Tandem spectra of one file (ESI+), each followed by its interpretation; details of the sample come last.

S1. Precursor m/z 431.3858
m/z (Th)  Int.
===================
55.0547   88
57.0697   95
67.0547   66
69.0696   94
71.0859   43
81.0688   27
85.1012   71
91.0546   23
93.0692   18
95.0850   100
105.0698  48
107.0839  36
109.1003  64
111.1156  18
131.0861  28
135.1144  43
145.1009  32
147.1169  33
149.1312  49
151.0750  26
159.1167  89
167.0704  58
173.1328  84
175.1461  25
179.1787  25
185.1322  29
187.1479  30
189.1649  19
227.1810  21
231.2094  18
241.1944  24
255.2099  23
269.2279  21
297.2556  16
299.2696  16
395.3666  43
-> Ion C29H51O2+, likely [M+H]+ of C29H50O2; structure open. Likely class: Steroids and steroid derivatives. RT 1028 s.
Peak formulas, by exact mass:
  55.0547 C4H7+
  57.0697 C4H9+
  67.0547 C5H7+
  69.0696 C5H9+
  71.0859 C5H11+
  85.1012 C6H13+
  91.0546 C7H7+
  93.0692 C7H9+
  95.0850 C7H11+
  105.0698 C8H9+
  109.1003 C8H13+
  131.0861 C10H11+
  145.1009 C11H13+
  147.1169 C11H15+
  151.0750 C9H11O2+
  159.1167 C12H15+
  173.1328 C13H17+
  179.1787 C13H23+
  185.1322 C14H17+
  187.1479 C14H19+
  395.3666 C29H47+ (2 H2O lost)

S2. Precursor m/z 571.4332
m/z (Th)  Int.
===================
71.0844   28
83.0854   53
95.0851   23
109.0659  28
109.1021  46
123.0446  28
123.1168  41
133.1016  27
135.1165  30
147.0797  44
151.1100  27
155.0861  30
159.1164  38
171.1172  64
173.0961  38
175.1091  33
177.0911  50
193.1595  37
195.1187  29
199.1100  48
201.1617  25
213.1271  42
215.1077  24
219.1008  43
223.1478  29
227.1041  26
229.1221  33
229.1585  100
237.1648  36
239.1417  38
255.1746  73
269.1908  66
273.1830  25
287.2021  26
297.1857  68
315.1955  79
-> Ion formula probably C36H59O5+. RT 1028 s.
Peak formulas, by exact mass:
  83.0854 C6H11+
  95.0851 C7H11+
  109.1021 C8H13+
  123.0446 C7H7O2+
  123.1168 C9H15+
  133.1016 C10H13+
  135.1165 C10H15+
  147.0797 C10H11O+
  155.0861 C12H11+
  159.1164 C12H15+
  171.1172 C13H15+
  173.0961 C12H13O+
  177.0911 C11H13O2+
  193.1595 C13H21O+
  213.1271 C15H17O+
  215.1077 C14H15O2+
  219.1008 C13H15O3+
  223.1478 C17H19+
  229.1221 C15H17O2+
  229.1585 C16H21O+
  237.1648 C18H21+
  255.1746 C18H23O+
  269.1908 C19H25O+
  297.1857 C20H25O2+
  315.1955 C20H27O3+

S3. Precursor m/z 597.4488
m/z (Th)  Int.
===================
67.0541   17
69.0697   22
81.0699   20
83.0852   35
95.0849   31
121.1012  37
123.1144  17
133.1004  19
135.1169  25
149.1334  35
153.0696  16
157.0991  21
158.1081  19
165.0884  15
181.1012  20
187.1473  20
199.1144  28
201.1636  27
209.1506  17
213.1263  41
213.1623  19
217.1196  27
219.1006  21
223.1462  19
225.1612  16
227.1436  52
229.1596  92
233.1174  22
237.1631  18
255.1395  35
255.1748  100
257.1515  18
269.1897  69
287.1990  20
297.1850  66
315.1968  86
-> Ion formula probably C38H61O5+. RT 1029 s.
Peak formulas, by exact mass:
  67.0541 C5H7+
  69.0697 C5H9+
  81.0699 C6H9+
  83.0852 C6H11+
  95.0849 C7H11+
  133.1004 C10H13+
  135.1169 C10H15+
  149.1334 C11H17+
  153.0696 C12H9+
  158.1081 C12H14+•
  181.1012 C14H13+
  187.1473 C14H19+
  201.1636 C15H21+
  227.1436 C16H19O+
  229.1596 C16H21O+
  233.1174 C14H17O3+
  237.1631 C18H21+
  255.1748 C18H23O+
  269.1897 C19H25O+
  297.1850 C20H25O2+
  315.1968 C20H27O3+

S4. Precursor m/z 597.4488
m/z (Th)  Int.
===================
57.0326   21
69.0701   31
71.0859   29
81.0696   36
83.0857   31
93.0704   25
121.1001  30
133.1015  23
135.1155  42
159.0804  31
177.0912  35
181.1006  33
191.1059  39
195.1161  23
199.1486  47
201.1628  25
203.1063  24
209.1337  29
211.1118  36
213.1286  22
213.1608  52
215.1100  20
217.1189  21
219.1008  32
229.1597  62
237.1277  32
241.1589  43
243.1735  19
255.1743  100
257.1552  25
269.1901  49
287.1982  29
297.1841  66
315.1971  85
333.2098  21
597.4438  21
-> Ion formula probably C38H61O5+. RT 1030 s.
Peak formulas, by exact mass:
  57.0326 C3H5O+
  69.0701 C5H9+
  71.0859 C5H11+
  81.0696 C6H9+
  83.0857 C6H11+
  93.0704 C7H9+
  133.1015 C10H13+
  159.0804 C11H11O+
  177.0912 C11H13O2+
  181.1006 C14H13+
  191.1059 C12H15O2+
  195.1161 C15H15+
  199.1486 C15H19+
  203.1063 C13H15O2+
  211.1118 C15H15O+
  219.1008 C13H15O3+
  229.1597 C16H21O+
  237.1277 C17H17O+
  241.1589 C17H21O+
  243.1735 C17H23O+
  255.1743 C18H23O+
  269.1901 C19H25O+
  297.1841 C20H25O2+
  315.1971 C20H27O3+

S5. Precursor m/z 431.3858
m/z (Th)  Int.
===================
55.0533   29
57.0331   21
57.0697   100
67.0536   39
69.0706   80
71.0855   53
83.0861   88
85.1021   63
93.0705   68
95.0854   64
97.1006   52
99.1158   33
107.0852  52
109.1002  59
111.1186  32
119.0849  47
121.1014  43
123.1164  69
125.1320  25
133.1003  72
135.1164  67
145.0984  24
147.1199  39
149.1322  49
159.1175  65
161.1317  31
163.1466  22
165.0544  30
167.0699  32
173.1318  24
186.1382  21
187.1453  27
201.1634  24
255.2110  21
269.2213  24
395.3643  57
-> Ion C29H51O2+, likely [M+H]+ of C29H50O2; structure open. Likely class: Steroids and steroid derivatives. RT 1030 s.
Peak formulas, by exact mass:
  55.0533 C4H7+
  57.0331 C3H5O+
  57.0697 C4H9+
  67.0536 C5H7+
  69.0706 C5H9+
  71.0855 C5H11+
  83.0861 C6H11+
  85.1021 C6H13+
  93.0705 C7H9+
  95.0854 C7H11+
  97.1006 C7H13+
  107.0852 C8H11+
  119.0849 C9H11+
  123.1164 C9H15+
  125.1320 C9H17+
  133.1003 C10H13+
  135.1164 C10H15+
  149.1322 C11H17+
  159.1175 C12H15+
  161.1317 C12H17+
  173.1318 C13H17+
  201.1634 C15H21+

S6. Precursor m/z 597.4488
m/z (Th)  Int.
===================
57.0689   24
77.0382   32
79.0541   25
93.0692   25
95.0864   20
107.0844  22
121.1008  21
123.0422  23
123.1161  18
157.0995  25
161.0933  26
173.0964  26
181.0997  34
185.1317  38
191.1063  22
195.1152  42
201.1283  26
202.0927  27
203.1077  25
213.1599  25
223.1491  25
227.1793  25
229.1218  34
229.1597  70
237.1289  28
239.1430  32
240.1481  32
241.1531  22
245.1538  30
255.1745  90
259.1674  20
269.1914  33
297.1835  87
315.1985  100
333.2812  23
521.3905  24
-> Ion formula probably C38H61O5+. RT 1031 s.

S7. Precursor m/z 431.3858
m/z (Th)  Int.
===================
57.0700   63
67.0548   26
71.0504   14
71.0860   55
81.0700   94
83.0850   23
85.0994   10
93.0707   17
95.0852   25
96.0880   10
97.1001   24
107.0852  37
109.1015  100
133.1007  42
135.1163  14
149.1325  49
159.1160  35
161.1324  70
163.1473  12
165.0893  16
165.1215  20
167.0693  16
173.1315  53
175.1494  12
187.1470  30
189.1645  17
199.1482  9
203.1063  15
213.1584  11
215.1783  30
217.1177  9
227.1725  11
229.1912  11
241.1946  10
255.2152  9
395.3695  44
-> Ion formula probably C29H51O2+. RT 1032 s.
Peak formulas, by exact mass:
  57.0700 C4H9+
  67.0548 C5H7+
  71.0860 C5H11+
  81.0700 C6H9+
  83.0850 C6H11+
  93.0707 C7H9+
  95.0852 C7H11+
  107.0852 C8H11+
  109.1015 C8H13+
  133.1007 C10H13+
  135.1163 C10H15+
  149.1325 C11H17+
  159.1160 C12H15+
  161.1324 C12H17+
  163.1473 C12H19+
  189.1645 C14H21+
  199.1482 C15H19+

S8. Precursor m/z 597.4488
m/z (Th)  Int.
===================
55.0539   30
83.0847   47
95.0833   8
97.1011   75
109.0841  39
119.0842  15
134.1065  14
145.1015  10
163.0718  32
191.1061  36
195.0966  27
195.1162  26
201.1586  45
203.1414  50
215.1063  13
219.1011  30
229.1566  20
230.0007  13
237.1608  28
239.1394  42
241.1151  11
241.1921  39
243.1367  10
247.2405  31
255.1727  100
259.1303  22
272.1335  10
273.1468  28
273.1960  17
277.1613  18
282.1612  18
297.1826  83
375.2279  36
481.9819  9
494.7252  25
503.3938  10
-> Ion formula probably C38H61O5+. This scan alone may not settle the call. RT 1032 s.

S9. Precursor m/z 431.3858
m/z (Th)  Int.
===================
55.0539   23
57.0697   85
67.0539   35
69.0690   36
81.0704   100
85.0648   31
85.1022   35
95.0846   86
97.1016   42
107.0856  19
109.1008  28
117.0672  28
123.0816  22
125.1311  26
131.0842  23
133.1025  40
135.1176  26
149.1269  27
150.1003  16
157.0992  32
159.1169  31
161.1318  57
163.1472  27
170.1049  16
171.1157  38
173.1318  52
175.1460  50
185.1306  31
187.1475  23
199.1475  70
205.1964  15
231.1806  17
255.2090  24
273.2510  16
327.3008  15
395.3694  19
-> Ion formula probably C29H51O2+. RT 1033 s.
Peak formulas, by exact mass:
  55.0539 C4H7+
  57.0697 C4H9+
  67.0539 C5H7+
  69.0690 C5H9+
  81.0704 C6H9+
  85.0648 C5H9O+
  97.1016 C7H13+
  107.0856 C8H11+
  109.1008 C8H13+
  135.1176 C10H15+
  159.1169 C12H15+
  161.1318 C12H17+
  163.1472 C12H19+
  173.1318 C13H17+
  187.1475 C14H19+
  199.1475 C15H19+

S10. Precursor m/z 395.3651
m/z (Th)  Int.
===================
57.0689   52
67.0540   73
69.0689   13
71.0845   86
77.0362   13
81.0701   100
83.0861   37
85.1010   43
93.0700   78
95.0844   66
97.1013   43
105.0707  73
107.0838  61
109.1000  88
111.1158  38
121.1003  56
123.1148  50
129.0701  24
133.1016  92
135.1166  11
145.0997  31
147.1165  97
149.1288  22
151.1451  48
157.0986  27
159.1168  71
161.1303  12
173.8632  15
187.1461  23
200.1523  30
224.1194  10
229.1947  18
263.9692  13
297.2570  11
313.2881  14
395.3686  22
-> Ion C29H47+, likely [M+H-2H2O]+ of C29H50O2; structure open. Likely class: Steroids and steroid derivatives. RT 1033 s.
Peak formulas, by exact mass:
  67.0540 C5H7+
  69.0689 C5H9+
  81.0701 C6H9+
  83.0861 C6H11+
  85.1010 C6H13+
  93.0700 C7H9+
  97.1013 C7H13+
  105.0707 C8H9+
  129.0701 C10H9+
  133.1016 C10H13+
  135.1166 C10H15+
  147.1165 C11H15+
  159.1168 C12H15+
  229.1947 C17H25+
  297.2570 C22H33+ (C7H14 lost)
  313.2881 C23H37+ (C6H10 lost)
  395.3686 C29H47+ (precursor)

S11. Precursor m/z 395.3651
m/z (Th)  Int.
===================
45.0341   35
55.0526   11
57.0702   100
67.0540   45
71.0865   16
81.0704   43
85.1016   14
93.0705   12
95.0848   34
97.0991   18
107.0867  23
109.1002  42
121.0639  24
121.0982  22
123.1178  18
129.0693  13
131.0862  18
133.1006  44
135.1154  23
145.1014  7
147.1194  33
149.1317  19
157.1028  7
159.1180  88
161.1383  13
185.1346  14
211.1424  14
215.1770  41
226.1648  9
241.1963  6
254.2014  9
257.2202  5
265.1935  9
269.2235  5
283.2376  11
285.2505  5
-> Ion formula probably C29H47+. RT 1034 s.

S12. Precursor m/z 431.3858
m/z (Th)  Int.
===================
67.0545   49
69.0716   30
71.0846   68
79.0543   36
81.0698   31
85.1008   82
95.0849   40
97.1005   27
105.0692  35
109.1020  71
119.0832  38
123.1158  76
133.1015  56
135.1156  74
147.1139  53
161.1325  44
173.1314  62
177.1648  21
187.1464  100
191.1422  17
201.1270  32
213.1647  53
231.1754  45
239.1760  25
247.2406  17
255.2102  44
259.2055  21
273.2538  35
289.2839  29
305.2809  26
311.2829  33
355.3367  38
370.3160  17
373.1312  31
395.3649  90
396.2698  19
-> Ion formula probably C29H51O2+. This scan alone may not settle the call. RT 1034 s.

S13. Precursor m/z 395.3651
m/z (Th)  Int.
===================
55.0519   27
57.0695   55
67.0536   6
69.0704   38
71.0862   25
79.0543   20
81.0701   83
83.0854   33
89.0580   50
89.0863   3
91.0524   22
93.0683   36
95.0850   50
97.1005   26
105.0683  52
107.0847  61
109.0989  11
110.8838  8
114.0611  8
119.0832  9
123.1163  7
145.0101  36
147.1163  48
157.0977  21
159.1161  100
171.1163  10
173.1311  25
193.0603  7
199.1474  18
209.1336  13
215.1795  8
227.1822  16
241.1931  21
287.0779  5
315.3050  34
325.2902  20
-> Ion formula probably C29H47+. RT 1035 s.
Peak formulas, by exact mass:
  57.0695 C4H9+
  67.0536 C5H7+
  69.0704 C5H9+
  71.0862 C5H11+
  79.0543 C6H7+
  81.0701 C6H9+
  83.0854 C6H11+
  95.0850 C7H11+
  97.1005 C7H13+
  107.0847 C8H11+
  123.1163 C9H15+
  147.1163 C11H15+
  159.1161 C12H15+
  171.1163 C13H15+
  199.1474 C15H19+
  215.1795 C16H23+
  315.3050 C23H39+ (C6H8 lost)
  325.2902 C24H37+ (C5H10 lost)

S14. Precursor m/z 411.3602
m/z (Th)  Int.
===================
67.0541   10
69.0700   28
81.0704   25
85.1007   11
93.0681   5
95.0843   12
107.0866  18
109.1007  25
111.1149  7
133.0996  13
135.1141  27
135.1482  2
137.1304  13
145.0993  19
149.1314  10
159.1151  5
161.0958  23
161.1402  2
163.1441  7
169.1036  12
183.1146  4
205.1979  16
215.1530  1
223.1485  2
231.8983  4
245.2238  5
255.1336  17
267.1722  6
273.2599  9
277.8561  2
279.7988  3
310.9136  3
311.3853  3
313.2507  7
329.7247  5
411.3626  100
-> Ion formula probably C29H47O+. RT 1035 s.

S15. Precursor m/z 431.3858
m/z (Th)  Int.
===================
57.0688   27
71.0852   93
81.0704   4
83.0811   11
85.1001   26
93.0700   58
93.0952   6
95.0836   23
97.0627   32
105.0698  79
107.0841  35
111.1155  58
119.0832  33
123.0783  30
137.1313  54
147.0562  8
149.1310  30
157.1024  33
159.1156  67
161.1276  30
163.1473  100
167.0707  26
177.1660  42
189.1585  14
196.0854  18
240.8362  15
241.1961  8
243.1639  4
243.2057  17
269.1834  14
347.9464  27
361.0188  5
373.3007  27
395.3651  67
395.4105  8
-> Ion formula probably C29H51O2+. RT 1035 s.

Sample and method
Organism or sample type: Sandwithia guyanensis
MS platform: 6520 Quadrupole Time-of-Flight LC/MS
Preparation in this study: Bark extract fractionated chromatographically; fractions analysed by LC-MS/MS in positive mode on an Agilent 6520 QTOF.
This injection: material: bark; fraction: F5
Dataset: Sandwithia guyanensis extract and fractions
